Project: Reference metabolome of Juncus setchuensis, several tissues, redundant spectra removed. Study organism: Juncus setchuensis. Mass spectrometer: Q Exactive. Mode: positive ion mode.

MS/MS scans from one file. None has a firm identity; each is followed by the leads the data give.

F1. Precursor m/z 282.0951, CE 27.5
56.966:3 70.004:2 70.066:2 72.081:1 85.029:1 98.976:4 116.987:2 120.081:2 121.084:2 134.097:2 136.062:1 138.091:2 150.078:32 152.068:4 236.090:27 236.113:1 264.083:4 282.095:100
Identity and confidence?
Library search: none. Formula: undetermined. Mass differences fit CH2O2 to 236.090. Small ions: 150.078 C6H8N5+, 138.091 C8H12NO+, 120.081 C8H10N+.

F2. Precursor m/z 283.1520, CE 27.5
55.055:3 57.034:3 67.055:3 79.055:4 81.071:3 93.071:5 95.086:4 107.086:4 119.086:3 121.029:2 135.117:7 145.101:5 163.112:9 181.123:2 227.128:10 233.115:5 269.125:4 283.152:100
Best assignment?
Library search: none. Formula candidates: C13H24NaO5+ (77% of fragment height). Small ions: 145.101 C11H13+, 95.086 C7H11+, 93.071 C7H9+.

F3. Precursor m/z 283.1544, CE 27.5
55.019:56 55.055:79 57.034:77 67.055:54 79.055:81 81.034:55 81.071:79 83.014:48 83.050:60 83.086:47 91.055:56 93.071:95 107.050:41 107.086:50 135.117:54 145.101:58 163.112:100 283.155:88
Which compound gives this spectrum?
Likely formula C15H22O5 ([M+H]+, ion C15H23O5+).

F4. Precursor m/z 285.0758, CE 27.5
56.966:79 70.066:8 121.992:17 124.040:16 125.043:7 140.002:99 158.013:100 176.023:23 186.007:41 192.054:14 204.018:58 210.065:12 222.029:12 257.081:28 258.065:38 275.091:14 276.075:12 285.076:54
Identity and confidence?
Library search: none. Formula: undetermined. Mass differences fit HCN to 258.065, CO to 257.081. Small ions: 124.040 C6H6NO2+.

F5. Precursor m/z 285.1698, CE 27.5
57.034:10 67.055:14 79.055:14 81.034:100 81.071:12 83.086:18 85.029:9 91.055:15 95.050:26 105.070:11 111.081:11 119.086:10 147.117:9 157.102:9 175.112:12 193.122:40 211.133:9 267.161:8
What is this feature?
Likely formula C15H24O5 ([M+H]+, ion C15H25O5+). Class: Fatty Acyls.
Possible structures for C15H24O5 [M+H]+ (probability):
O=C(CCCCCCCc1ccco1)OCC(O)CO (in silico) (11%)
CCC=CCC1C(=O)CCC1CC(=O)OCC(O)CO (10%)
other (79%)

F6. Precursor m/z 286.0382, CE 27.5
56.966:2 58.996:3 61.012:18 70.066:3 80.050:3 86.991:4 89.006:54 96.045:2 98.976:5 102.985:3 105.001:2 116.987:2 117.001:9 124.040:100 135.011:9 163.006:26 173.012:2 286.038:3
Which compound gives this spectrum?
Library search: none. Formula candidates: C11H12NO6S+ (61% of fragment height). The first would be C11H11NO6S as [M+H]+. Small ions: 124.040 C6H6NO2+.

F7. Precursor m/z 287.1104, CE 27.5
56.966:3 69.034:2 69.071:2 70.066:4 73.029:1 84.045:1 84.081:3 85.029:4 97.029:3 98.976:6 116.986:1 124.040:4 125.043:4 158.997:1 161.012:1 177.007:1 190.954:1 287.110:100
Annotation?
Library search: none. Formula: undetermined. Small ions: 124.040 C6H6NO2+, 97.029 C5H5O2+, 69.034 C4H5O+.

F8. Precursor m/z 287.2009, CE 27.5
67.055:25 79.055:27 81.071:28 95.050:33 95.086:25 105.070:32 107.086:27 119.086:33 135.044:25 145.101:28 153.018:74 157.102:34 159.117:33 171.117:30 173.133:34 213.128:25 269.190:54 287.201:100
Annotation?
Peaks explained: 269.190 C19H25O+, 173.133 C13H17+, 157.102 C12H13+. Composition C19H27O2+; not identified further.
Possible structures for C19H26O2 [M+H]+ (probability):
4-Androstene-3,17-dione, CC12CCC3C(CCC4=CC(=O)CCC43C)C1CCC2=O (20%)
CC(C=CC1=C(C)C(=O)CC1(C)C)=CC=CC(C)=CCO (6%)
C=C(C)C1CCC(C)=CCCC(C)=CC(O)CC#CC1=O (4%)
other (70%)

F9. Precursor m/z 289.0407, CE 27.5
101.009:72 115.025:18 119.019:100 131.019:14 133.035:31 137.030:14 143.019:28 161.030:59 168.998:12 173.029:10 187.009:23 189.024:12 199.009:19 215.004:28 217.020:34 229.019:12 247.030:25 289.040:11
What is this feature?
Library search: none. Formula: undetermined. Mass differences fit C2H2O to 247.030, C2H4O2 to 229.019.

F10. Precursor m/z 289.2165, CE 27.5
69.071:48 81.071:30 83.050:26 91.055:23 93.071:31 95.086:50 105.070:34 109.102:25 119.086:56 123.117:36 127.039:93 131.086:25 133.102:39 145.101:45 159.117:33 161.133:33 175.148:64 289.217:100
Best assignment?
Composition C19H29O2+; not identified further.
Possible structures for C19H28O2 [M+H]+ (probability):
CC(C=CC1=C(C)CCCC1(C)C)=CC=CC(C)C(=O)O (9%)
CC(C=O)=CC=CC1C(C)C=CC2CC(C)C(O)C(C)C21 (3%)
other (88%)

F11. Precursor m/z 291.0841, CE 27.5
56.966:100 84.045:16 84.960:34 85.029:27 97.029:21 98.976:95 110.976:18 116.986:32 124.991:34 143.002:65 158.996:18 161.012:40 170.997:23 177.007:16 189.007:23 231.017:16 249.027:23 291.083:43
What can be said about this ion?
Probably not a sample metabolite as such: calcium adduct ion, CaC7H20N2O6Na+.

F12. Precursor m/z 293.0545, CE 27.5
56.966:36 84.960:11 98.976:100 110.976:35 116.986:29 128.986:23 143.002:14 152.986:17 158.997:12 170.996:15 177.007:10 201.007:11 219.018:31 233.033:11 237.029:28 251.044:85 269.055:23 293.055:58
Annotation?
Probably not a sample metabolite as such: calcium adduct ion, CaC9H17O8+.

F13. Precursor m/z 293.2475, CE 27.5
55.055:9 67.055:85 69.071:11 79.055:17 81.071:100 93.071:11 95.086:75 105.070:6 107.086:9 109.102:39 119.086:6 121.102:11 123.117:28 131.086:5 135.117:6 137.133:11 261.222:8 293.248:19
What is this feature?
Fragment formulas: 109.102 C8H13+, 95.086 C7H11+, 81.071 C6H9+, 67.055 C5H7+. Tentatively the lipid FA 18:3 methyl ester (C19H32O2, [M+H]+).

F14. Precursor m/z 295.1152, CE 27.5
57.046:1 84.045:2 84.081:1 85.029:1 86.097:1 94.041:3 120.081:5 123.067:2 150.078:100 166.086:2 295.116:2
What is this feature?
Fragments: 150.078 C6H8N5+, 120.081 C8H10N+. Tentative composition C11H15N6O4+.
Possible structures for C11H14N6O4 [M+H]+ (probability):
CNc1ncnc2c1ncn2C1OC(C(=O)O)C(N)C1O (17%)
CC(O)C(NC(=O)N(C)c1ncnc2nc[nH]c12)C(=O)O (4%)
other (79%)

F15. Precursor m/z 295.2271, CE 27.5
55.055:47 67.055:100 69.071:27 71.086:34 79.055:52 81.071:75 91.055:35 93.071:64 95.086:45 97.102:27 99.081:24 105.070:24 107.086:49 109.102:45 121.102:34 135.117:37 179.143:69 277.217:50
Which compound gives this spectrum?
Likely formula C18H30O3 ([M+H]+, ion C18H31O3+).

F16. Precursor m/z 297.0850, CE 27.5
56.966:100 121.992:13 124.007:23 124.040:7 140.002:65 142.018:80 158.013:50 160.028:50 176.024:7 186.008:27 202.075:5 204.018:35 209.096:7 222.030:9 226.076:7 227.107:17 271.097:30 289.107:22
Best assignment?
Probably not a sample metabolite as such: calcium adduct ion, CaC7H19N3O7+.

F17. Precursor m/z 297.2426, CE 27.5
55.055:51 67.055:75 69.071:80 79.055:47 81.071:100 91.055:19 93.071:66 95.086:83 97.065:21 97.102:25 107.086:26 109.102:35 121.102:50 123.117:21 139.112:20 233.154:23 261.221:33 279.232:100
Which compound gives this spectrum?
Likely the lipid FA 18:2;O (C18H32O3, [M+H]+).

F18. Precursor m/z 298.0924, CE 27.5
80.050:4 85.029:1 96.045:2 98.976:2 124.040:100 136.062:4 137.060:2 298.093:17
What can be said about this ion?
Likely formula C13H15NO7 ([M+H]+, ion C13H16NO7+).
Possible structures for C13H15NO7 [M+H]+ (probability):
O=C(OC1CC(O)(C(=O)O)CC(O)C1O)c1cccnc1 (in silico) (14%)
other (86%)

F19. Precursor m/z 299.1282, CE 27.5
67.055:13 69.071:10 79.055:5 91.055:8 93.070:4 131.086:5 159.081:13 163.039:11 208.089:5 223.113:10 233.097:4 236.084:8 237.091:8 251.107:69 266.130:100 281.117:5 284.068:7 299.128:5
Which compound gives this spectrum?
Likely formula C18H18O4 ([M+H]+, ion C18H19O4+).

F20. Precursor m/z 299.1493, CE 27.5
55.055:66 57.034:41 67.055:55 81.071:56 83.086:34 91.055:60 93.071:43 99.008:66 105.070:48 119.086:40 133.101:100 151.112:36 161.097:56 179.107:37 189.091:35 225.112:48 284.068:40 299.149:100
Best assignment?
Fragment formulas: 133.101 C10H13+, 99.008 C4H3O3+. Likely formula C15H22O6 ([M+H]+, ion C15H23O6+).

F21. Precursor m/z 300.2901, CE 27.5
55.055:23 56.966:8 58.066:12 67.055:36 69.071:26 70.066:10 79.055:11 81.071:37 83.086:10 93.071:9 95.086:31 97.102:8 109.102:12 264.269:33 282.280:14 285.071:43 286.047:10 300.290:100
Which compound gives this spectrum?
Likely formula C18H37NO2 ([M+H]+, ion C18H38NO2+).

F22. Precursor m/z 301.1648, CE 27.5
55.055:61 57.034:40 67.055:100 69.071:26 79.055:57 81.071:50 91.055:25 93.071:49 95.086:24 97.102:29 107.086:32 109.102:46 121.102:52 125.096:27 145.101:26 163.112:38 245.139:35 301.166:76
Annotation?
[M+H]+ of C15H24O6; best candidate, uncertain: bis(oxiran-2-ylmethyl) nonanedioate, O=C(CCCCCCCC(=O)OCC1CO1)OCC1CO1.
Possible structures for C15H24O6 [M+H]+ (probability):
bis(oxiran-2-ylmethyl) nonanedioate, O=C(CCCCCCCC(=O)OCC1CO1)OCC1CO1 (51%)
other (49%)

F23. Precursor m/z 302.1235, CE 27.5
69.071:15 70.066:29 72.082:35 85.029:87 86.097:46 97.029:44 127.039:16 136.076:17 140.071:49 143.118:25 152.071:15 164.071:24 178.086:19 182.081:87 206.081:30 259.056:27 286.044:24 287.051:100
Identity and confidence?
Peaks explained: 182.081 C9H12NO3+, 140.071 C7H10NO2+, 97.029 C5H5O2+, 86.097 C5H12N+, 85.029 C4H5O2+, 72.082 C4H10N+. Likely formula C13H19NO7 ([M+H]+, ion C13H20NO7+).
Possible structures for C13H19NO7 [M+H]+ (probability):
CCC1=C(C)C(=O)N(C2OC(CO)C(O)C(O)C2O)C1=O (35%)
other (65%)

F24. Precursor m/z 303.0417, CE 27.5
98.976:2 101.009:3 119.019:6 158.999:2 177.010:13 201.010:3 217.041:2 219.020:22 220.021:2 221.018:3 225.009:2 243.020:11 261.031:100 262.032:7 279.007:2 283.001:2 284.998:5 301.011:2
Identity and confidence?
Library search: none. Formula: undetermined. Mass differences fit C2H2O to 261.031, C2H4O2 to 243.020.

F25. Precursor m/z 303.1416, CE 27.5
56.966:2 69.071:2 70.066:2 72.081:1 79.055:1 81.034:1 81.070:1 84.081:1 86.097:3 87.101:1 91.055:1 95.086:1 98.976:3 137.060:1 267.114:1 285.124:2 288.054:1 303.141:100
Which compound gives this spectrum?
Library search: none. Formula: undetermined. Small ions: 137.060 C8H9O2+, 91.055 C7H7+, 86.097 C5H12N+. Often a marker: 91.055 (benzyl or tropylium), 86.097 (leucine or isoleucine immonium); isomers are possible.
